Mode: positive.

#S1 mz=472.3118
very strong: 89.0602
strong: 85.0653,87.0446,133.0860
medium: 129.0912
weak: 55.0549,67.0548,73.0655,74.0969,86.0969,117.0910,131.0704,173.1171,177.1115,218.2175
Tentatively C=CCOCCOCCOCCOCCOCCOCCOCCOCCOCCO (C21H42O10, [M+NH4]+). (p = 0.61). Retention 368 s.
Possible structures for C21H42O10 [M+NH4]+ (probability): C=CCOCCOCCOCCOCCOCCOCCOCCOCCOCCO (0.61); other (0.39)
Peak formulas, by exact mass: 133.0860: C6H13O3+; 129.0912: C7H13O2+; 117.0910: C6H13O2+; 89.0602: C4H9O2+; 87.0446: C4H7O2+; 85.0653: C5H9O+; 73.0655: C4H9O+

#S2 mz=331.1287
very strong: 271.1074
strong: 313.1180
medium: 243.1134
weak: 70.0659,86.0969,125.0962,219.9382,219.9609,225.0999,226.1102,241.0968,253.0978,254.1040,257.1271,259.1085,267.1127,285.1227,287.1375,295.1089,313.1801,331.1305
C17H19N2O5+; most likely C17H18N2O5 as [M+H]+. No structure assigned. (p = 0.83). Retention 353 s.
Peak formulas, by exact mass: 331.1305: C17H19N2O5+ precursor; 271.1074: C15H15N2O3+; 267.1127: C16H15N2O2+; 253.0978: C15H13N2O2+; 243.1134: C14H15N2O2+

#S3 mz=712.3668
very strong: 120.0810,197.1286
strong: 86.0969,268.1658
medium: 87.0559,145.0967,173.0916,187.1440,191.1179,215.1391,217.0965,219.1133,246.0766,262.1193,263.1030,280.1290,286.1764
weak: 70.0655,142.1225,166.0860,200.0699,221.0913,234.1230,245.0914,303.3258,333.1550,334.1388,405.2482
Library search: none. Formula: undetermined. Small ions: 120.0810 C8H10N+, 87.0559 C3H7N2O+, 86.0969 C5H12N+, 70.0655 C4H8N+. Retention 365 s.

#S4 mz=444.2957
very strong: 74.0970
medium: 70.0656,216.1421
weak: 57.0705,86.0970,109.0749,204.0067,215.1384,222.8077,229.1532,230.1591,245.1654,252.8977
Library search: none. Formula: undetermined. Small ions: 86.0970 C5H12N+, 74.0970 C4H12N+, 70.0656 C4H8N+. Retention 364 s.

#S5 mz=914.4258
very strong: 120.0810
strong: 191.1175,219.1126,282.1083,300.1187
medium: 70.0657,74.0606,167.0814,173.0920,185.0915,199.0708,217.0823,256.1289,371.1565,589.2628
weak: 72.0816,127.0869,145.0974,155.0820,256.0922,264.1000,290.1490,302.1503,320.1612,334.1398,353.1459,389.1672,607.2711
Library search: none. Formula: undetermined. Small ions: 173.0920 C7H13N2O3+, 155.0820 C7H11N2O2+, 145.0974 C6H13N2O2+, 127.0869 C6H11N2O+, 120.0810 C8H10N+, 74.0606 C3H8NO+, 70.0657 C4H8N+. Retention 352 s.

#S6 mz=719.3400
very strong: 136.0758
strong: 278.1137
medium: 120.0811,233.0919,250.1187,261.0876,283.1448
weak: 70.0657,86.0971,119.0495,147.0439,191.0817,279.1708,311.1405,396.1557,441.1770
C37H47N6O9+; most likely C37H46N6O9 as [M+H]+. No structure assigned. (p = 0.80). Retention 365 s.
Possible structures for C37H46N6O9 [M+H]+ (probability): CC(C)CC(NC(=O)C(Cc1ccccc1)NC(=O)CNC(=O)CNC(=O)C(Cc1ccc(O)cc1)NC(=O)C(N)Cc1ccc(O)cc1)C(=O)O (0.04); CC(C)CC(NC(=O)C(Cc1ccc(O)cc1)NC(=O)C(Cc1ccccc1)NC(=O)CNC(=O)CNC(=O)C(N)Cc1ccc(O)cc1)C(=O)O (in silico) (0.04); CC(C)CC(NC(=O)C(Cc1ccc(O)cc1)NC(=O)C(Cc1ccccc1)NC(=O)C(Cc1ccc(O)cc1)NC(=O)C(N)CC(N)=O)C(=O)O (in silico) (0.03); other (0.89)
Peak formulas, by exact mass: 441.1770: C22H25N4O6+; 311.1405: C18H19N2O3+; 283.1448: C17H19N2O2+; 278.1137: C13H16N3O4+; 261.0876: C13H13N2O4+; 250.1187: C12H16N3O3+; 233.0919: C12H13N2O3+; 136.0758: C8H10NO+; 120.0811: C8H10N+; 86.0971: C5H12N+

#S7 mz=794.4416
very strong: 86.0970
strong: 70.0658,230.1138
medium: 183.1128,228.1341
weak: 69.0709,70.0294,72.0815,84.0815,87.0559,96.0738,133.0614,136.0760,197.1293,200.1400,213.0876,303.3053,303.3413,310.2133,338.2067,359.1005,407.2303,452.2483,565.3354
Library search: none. Formula: undetermined. Small ions: 136.0760 C8H10NO+, 87.0559 C3H7N2O+, 86.0970 C5H12N+. Retention 377 s.

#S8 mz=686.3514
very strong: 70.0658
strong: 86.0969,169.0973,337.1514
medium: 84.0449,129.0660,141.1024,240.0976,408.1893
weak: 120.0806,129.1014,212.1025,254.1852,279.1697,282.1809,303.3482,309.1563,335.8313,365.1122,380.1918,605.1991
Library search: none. Formula: undetermined. Small ions: 169.0973 C8H13N2O2+, 141.1024 C7H13N2O+, 129.0660 C5H9N2O2+, 120.0806 C8H10N+, 86.0969 C5H12N+, 84.0449 C4H6NO+. Retention 377 s.

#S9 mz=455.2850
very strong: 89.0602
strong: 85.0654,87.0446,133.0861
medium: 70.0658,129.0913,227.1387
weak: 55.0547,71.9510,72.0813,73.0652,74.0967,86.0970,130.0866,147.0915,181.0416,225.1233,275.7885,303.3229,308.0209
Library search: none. Formula: undetermined. Small ions: 133.0861 C6H13O3+, 130.0866 C6H12NO2+, 129.0913 C7H13O2+, 89.0602 C4H9O2+, 87.0446 C4H7O2+, 86.0970 C5H12N+, 85.0654 C5H9O+, 73.0652 C4H9O+. Retention 369 s.

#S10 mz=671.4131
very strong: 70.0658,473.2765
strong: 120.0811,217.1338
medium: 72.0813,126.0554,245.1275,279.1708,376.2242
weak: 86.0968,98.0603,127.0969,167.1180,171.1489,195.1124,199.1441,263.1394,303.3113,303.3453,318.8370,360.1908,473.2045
Tentatively CC(C)CC(NC(=O)C(Cc1ccccc1)NC(=O)C1CCCN1C(=O)C1CCCN1C(=O)C(NC(=O)C(N)C(C)C)C(C)C)C(=O)O or a related isomer (C35H54N6O7, [M+H]+). (p = 0.61). Retention 377 s.
Possible structures for C35H54N6O7 [M+H]+ (probability): CC(C)CC(NC(=O)C(Cc1ccccc1)NC(=O)C1CCCN1C(=O)C1CCCN1C(=O)C(NC(=O)C(N)C(C)C)C(C)C)C(=O)O (0.61); CCC(C)C(NC(=O)C(Cc1ccccc1)NC(=O)C1CCCN1C(=O)C1CCCN1C(=O)C(NC(=O)C(N)C(C)C)C(C)C)C(=O)O (in silico) (0.04); other (0.35)
Peak formulas, by exact mass: 473.2765: C25H37N4O5+; 473.2045: C23H29N4O7+; 376.2242: C20H30N3O4+; 279.1708: C15H23N2O3+; 263.1394: C14H19N2O3+; 245.1275: C12H15N5O+•; 217.1338: C13H17N2O+; 199.1441: C10H19N2O2+; 171.1489: C9H19N2O+; 126.0554: C6H8NO2+; 120.0811: C8H10N+; 98.0603: C5H8NO+; 86.0968: C5H12N+; 72.0813: C4H10N+; 70.0658: C4H8N+

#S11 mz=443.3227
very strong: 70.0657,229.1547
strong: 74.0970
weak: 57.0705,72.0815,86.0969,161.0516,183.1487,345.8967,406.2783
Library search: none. Formula candidates: C22H43N4O5+ 0.70. If right, neutral C22H42N4O5, [M+H]+. Assuming C22H43N4O5+: assigned ions: 229.1547 C11H21N2O3+, 183.1487 C10H19N2O+, 86.0969 C5H12N+, 74.0970 C4H12N+, 72.0815 C4H10N+, 70.0657 C4H8N+, 57.0705 C4H9+. Retention 360 s.

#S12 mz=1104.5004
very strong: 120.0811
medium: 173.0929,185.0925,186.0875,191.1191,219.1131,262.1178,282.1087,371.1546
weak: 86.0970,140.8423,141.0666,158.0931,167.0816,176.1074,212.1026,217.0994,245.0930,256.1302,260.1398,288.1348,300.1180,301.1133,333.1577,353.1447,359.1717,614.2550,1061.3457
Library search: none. Formula: undetermined. Small ions: 173.0929 C7H13N2O3+, 167.0816 C8H11N2O2+, 158.0931 C6H12N3O2+, 141.0666 C6H9N2O2+, 120.0811 C8H10N+, 86.0970 C5H12N+. Retention 377 s.

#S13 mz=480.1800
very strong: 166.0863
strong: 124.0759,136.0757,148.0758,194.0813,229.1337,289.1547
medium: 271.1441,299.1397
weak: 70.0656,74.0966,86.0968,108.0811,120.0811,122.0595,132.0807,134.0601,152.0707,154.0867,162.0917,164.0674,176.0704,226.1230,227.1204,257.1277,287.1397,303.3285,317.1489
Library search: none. Formula candidates: C22H30N3O7S+ 0.33. Small ions: 148.0758 C9H10NO+, 136.0757 C8H10NO+, 124.0759 C7H10NO+, 120.0811 C8H10N+, 108.0811 C7H10N+, 86.0968 C5H12N+. Retention 365 s.

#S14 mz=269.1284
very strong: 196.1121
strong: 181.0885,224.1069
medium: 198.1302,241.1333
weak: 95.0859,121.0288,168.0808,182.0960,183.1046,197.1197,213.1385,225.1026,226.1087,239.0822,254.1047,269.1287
C16H17N2O2+; most likely C16H16N2O2 as [M+H]+. No structure assigned. (p = 0.86). Retention 370 s.
Peak formulas, by exact mass: 269.1287: C16H17N2O2+ precursor; 241.1333: C15H17N2O+; 224.1069: C15H14NO+; 213.1385: C14H17N2+; 196.1121: C14H14N+; 182.0960: C13H12N+; 181.0885: C13H11N+•; 121.0288: C7H5O2+

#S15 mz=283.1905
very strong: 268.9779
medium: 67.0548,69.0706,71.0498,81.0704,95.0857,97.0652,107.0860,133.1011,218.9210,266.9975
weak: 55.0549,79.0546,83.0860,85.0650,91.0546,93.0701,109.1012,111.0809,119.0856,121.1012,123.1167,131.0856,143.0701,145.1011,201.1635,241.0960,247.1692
Ion formula probably C16H27O4+. (p = 0.87). Retention 373 s.
Peak formulas, by exact mass: 247.1692: C16H23O2+; 201.1635: C15H21+; 145.1011: C11H13+; 143.0701: C7H11O3+; 133.1011: C10H13+; 131.0856: C10H11+; 123.1167: C9H15+; 121.1012: C9H13+; 119.0856: C9H11+; 111.0809: C7H11O+; 109.1012: C8H13+; 107.0860: C8H11+; 97.0652: C6H9O+; 95.0857: C7H11+; 93.0701: C7H9+; 91.0546: C7H7+; 85.0650: C5H9O+; 83.0860: C6H11+; 81.0704: C6H9+; 79.0546: C6H7+; 71.0498: C4H7O+; 69.0706: C5H9+; 67.0548: C5H7+; 55.0549: C4H7+

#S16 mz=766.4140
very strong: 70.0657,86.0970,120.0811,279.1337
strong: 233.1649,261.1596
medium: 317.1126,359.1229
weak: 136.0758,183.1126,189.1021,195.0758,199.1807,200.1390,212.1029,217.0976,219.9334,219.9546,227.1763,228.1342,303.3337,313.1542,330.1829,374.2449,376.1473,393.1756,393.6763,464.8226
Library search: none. Formula: undetermined. Small ions: 136.0758 C8H10NO+, 120.0811 C8H10N+, 86.0970 C5H12N+, 70.0657 C4H8N+. Retention 363 s.

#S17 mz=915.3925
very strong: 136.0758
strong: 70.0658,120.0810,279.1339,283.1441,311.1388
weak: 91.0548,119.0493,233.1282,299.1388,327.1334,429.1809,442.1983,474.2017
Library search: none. Formula: undetermined. Small ions: 136.0758 C8H10NO+, 120.0810 C8H10N+, 70.0658 C4H8N+. Retention 358 s.

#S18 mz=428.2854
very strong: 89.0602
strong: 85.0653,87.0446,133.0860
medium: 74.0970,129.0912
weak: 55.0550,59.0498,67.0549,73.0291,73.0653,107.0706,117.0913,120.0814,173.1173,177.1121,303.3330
Tentatively C=CCOCCOCCOCCOCCOCCOCCOCCOCCO (C19H38O9, [M+NH4]+). Likely class: Organooxygen compounds. (p = 0.61). Retention 358 s.
Possible structures for C19H38O9 [M+NH4]+ (probability): C=CCOCCOCCOCCOCCOCCOCCOCCOCCO (0.61); C=C(C)OCCOCCOCCOCCOCCOCCOCCOCCO (0.05); other (0.34)
Peak formulas, by exact mass: 177.1121: C8H17O4+; 173.1173: C9H17O3+; 133.0860: C6H13O3+; 129.0912: C7H13O2+; 89.0602: C4H9O2+; 87.0446: C4H7O2+; 85.0653: C5H9O+; 73.0653: C4H9O+

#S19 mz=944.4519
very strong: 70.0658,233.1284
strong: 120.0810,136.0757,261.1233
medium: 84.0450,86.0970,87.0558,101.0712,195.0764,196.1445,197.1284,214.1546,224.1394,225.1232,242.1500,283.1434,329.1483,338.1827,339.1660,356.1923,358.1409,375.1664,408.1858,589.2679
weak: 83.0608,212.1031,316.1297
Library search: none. Formula: undetermined. Small ions: 136.0757 C8H10NO+, 120.0810 C8H10N+, 101.0712 C4H9N2O+, 87.0558 C3H7N2O+, 86.0970 C5H12N+, 84.0450 C4H6NO+, 83.0608 C4H7N2+, 70.0658 C4H8N+. Retention 352 s.

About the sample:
Species: Mastigocladus laminosus SAG 4.840
MS platform: Q Exactive HF
Study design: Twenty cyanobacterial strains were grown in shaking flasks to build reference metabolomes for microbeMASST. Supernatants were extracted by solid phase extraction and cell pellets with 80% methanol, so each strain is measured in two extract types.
Preparation in this study: Shaking flask cultures centrifuged; supernatant extracted by SPE, cell pellet extracted with 80% methanol; Q Exactive HF non-targeted LC-MS/MS.
Material: culture supernatant
Extract: solid phase extraction
Setting: shaking flask culture
Data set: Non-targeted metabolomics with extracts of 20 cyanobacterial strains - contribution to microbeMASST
